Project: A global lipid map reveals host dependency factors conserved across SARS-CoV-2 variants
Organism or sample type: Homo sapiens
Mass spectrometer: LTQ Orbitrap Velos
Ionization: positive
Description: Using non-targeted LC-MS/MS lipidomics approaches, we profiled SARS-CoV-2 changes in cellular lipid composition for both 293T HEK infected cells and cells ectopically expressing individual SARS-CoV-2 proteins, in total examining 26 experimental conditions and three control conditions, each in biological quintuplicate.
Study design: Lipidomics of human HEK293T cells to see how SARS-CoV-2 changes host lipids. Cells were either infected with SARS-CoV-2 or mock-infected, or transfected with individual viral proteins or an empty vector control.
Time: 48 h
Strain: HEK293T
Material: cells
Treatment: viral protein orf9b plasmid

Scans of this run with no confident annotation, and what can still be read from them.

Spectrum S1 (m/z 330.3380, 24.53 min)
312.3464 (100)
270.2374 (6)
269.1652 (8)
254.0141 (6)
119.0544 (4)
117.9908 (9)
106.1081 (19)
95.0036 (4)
Ion formula probably C20H44NO2+. Some main peaks are unassigned, so the spectrum may be mixed.

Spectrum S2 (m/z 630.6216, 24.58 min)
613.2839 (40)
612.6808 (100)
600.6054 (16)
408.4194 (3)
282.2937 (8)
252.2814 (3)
Likely inorganic or metal-containing ion. (p = 0.80)

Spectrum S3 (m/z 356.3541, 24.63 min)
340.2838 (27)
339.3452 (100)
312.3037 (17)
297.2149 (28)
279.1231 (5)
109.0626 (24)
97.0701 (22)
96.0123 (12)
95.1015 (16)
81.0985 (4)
Ion formula probably C22H46NO2+. Some main peaks are unassigned, so the spectrum may be mixed.

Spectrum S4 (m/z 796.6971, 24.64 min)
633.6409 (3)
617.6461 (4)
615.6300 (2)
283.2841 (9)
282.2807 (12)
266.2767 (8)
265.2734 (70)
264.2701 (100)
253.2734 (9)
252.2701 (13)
Tentatively the lipid HexCer 42:1;O2 (C48H93NO8, [M+H-H2O]+). The selected precursor is its M+2 isotope peak. (p = 0.57)

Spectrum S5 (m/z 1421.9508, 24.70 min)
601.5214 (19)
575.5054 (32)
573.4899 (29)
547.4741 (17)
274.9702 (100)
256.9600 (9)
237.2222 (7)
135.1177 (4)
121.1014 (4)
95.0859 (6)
Tentatively the lipid CL 68:5 (C77H140O17P2, [M+Na]+). This ion alone may not settle the call. (p = 0.59).
Fragment ions: 274.9702 C3H10NaO9P2+ | 256.9600 C3H8NaO8P2+ | 237.2222 C16H29O+ | 135.1177 C10H15+ | 95.0859 C7H11+

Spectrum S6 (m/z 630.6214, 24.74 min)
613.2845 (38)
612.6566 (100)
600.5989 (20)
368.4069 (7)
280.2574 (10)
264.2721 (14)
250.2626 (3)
Composition C42H80NO2+; not identified further. A better scan would help confirm this. Some main peaks are unassigned, so the spectrum may be mixed.

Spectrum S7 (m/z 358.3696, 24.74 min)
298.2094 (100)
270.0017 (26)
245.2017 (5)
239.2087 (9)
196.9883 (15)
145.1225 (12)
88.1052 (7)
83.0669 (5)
Composition C22H48NO2+; not identified further.

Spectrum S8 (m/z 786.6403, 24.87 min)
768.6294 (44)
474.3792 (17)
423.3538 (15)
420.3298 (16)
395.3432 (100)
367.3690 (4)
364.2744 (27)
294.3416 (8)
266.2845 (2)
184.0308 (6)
Ion formula probably C45H89NO7P+.

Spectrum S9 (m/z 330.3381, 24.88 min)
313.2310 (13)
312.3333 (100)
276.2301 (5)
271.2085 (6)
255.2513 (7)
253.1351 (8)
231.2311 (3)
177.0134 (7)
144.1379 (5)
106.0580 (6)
Ion formula probably C20H44NO2+. Some main peaks are unassigned, so the spectrum may be mixed.

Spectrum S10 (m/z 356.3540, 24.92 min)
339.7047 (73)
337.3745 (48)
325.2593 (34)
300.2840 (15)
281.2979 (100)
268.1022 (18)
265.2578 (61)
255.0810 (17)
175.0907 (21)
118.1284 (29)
Ion formula probably C22H46NO2+. Some main peaks are unassigned, so the spectrum may be mixed.

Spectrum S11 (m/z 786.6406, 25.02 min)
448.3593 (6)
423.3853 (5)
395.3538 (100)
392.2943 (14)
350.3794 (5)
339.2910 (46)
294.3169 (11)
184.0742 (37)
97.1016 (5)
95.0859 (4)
Tentatively the lipid PE O-40:2 (C45H88NO7P, [M+H]+). (p = 0.62).
Fragment ions: 423.3853 C27H51O3+ | 395.3538 C25H47O3+ | 392.2943 C20H43NO4P+ | 350.3794 C24H48N+ | 339.2910 C21H39O3+ | 294.3169 C20H40N+ | 184.0742 C5H15NO4P+ | 97.1016 C7H13+ | 95.0859 C7H11+

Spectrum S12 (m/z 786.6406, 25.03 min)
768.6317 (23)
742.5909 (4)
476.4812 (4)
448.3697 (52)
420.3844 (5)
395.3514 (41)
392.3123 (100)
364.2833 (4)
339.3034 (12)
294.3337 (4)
Composition C45H89NO7P+; not identified further. A better scan would help confirm this.

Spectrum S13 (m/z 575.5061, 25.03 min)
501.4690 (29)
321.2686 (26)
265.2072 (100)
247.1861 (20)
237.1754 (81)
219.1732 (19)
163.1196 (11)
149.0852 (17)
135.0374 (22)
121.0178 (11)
Ion formula probably C37H67O4+. A better scan would help confirm this. Some main peaks are unassigned, so the spectrum may be mixed.

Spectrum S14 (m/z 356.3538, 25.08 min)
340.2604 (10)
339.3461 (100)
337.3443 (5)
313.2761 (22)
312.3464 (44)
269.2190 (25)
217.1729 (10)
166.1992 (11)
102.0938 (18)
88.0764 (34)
Composition C22H46NO2+; not identified further. Some main peaks are unassigned, so the spectrum may be mixed.

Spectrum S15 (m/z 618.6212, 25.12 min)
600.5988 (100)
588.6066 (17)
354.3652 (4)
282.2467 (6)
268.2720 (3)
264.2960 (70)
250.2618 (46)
Ion formula probably C41H80NO2+. A better scan would help confirm this. Some main peaks are unassigned, so the spectrum may be mixed.

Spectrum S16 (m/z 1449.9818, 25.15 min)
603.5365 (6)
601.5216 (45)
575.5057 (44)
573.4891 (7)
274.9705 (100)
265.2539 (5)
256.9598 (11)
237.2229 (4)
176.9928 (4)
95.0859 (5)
Ion formula probably C79H144NaO17P2+. (p = 0.64).
Fragment ions: 274.9705 C3H10NaO9P2+ | 265.2539 C18H33O+ | 256.9598 C3H8NaO8P2+ | 176.9928 C3H7NaO5P+ | 95.0859 C7H11+

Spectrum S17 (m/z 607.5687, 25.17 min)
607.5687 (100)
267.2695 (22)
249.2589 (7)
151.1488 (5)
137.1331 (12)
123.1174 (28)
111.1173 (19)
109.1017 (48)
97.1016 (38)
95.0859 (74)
Composition C39H75O4+; not identified further. Class: Glycerolipids. (p = 1.00).
Fragment ions: 607.5687 precursor | 267.2695 C18H35O+ | 249.2589 C18H33+ | 151.1488 C11H19+ | 137.1331 C10H17+ | 123.1174 C9H15+ | 111.1173 C8H15+ | 109.1017 C8H13+ | 97.1016 C7H13+ | 95.0859 C7H11+

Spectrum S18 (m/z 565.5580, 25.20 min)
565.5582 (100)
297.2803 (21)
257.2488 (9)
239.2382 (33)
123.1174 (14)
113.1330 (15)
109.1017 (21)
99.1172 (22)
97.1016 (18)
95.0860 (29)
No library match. Candidate ion formulas, none certain: C37H73O3+, score 0.82. If right, neutral C37H72O3, [M+H]+. Assuming C37H73O3+: fragment formulas: 297.2803 C19H37O2+, 257.2488 C16H33O2+, 239.2382 C16H31O+, 123.1174 C9H15+, 113.1330 C8H17+, 109.1017 C8H13+, 99.1172 C7H15+, 97.1016 C7H13+, 95.0860 C7H11+.

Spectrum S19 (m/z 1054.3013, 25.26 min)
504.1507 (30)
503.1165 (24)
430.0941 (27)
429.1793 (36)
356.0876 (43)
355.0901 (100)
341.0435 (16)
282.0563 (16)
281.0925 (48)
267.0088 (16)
Likely siloxane background ion. A better scan would help confirm this. (p = 0.93)

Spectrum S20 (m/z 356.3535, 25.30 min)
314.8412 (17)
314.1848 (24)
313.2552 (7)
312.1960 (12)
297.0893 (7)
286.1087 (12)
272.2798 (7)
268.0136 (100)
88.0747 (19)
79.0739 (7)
Ion formula probably C22H46NO2+. Some main peaks are unassigned, so the spectrum may be mixed.

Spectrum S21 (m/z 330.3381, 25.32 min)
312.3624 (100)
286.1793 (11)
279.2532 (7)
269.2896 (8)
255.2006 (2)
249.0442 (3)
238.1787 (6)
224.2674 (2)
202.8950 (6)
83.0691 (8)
Ion formula probably C20H44NO2+. Some main peaks are unassigned, so the spectrum may be mixed.

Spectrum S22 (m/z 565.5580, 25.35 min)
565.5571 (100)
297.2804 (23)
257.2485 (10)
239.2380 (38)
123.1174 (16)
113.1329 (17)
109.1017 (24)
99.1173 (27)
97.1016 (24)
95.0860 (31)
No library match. Candidate ion formulas, none certain: C37H73O3+, score 0.90. If right, neutral C37H72O3, [M+H]+. Assuming C37H73O3+: fragment formulas: 297.2804 C19H37O2+, 257.2485 C16H33O2+, 239.2380 C16H31O+, 123.1174 C9H15+, 113.1329 C8H17+, 109.1017 C8H13+, 99.1173 C7H15+, 97.1016 C7H13+, 95.0860 C7H11+.

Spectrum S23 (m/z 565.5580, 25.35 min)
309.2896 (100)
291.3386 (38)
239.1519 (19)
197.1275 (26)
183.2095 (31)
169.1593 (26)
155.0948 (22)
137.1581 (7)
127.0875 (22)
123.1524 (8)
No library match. Formula: undetermined. By mass alone: 169.1593 C11H21O+, 127.0875 C6H11N2O+.

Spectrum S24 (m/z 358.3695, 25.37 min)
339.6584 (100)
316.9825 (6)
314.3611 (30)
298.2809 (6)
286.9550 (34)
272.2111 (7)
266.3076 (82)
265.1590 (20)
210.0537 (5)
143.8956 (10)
Ion formula probably C22H48NO2+. Some main peaks are unassigned, so the spectrum may be mixed.

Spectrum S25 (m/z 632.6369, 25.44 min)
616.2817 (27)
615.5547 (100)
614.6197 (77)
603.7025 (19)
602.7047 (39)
Ion formula probably C42H82NO2+. Some main peaks are unassigned, so the spectrum may be mixed.

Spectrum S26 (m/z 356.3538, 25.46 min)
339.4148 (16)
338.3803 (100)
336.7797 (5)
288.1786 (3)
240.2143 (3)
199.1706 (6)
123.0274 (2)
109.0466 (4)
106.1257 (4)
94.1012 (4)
Composition C22H46NO2+; not identified further. Some main peaks are unassigned, so the spectrum may be mixed.

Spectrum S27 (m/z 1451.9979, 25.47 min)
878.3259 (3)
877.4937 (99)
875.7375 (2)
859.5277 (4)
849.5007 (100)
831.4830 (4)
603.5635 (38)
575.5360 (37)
Ion formula probably C79H146NaO17P2+. A better scan would help confirm this. Some main peaks are unassigned, so the spectrum may be mixed.

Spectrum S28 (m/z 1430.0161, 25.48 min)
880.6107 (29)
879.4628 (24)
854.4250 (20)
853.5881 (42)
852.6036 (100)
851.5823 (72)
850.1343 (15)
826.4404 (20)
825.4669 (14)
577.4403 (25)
Ion formula probably C79H147O17P2+. This ion alone may not settle the call. Some main peaks are unassigned, so the spectrum may be mixed.

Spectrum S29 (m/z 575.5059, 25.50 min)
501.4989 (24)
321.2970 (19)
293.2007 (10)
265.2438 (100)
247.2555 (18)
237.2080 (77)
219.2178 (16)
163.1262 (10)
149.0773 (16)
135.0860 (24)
Ion formula probably C37H67O4+. A better scan would help confirm this. Some main peaks are unassigned, so the spectrum may be mixed.

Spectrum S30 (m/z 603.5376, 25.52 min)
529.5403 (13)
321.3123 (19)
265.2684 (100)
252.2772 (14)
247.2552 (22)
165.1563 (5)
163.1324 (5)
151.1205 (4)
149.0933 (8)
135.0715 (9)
Ion formula probably C39H71O4+. A better scan would help confirm this. Some main peaks are unassigned, so the spectrum may be mixed.

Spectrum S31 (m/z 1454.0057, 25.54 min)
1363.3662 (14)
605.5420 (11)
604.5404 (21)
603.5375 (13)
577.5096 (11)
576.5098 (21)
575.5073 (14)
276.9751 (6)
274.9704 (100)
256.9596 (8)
Ion formula probably C79H146NaO17P2+. The selected precursor is its M+2 isotope peak.

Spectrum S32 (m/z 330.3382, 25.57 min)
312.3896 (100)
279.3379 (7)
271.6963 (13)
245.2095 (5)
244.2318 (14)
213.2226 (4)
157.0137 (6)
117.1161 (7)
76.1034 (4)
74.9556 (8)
Ion formula probably C20H44NO2+. Some main peaks are unassigned, so the spectrum may be mixed.

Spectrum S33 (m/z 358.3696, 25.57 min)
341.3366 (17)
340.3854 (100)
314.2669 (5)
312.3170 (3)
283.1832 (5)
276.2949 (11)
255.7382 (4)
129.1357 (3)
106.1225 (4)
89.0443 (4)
Ion formula probably C22H48NO2+. Some main peaks are unassigned, so the spectrum may be mixed.

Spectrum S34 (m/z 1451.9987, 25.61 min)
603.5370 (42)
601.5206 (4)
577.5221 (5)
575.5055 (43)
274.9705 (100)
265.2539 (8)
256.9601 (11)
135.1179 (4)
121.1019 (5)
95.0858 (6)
Ion C79H146NaO17P2+, likely [M+Na]+ of C79H146O17P2; structure open. Class: Glycerophospholipids. (p = 0.79).
Fragment ions: 274.9705 C3H10NaO9P2+ | 265.2539 C18H33O+ | 256.9601 C3H8NaO8P2+ | 135.1179 C10H15+ | 121.1019 C9H13+ | 95.0858 C7H11+
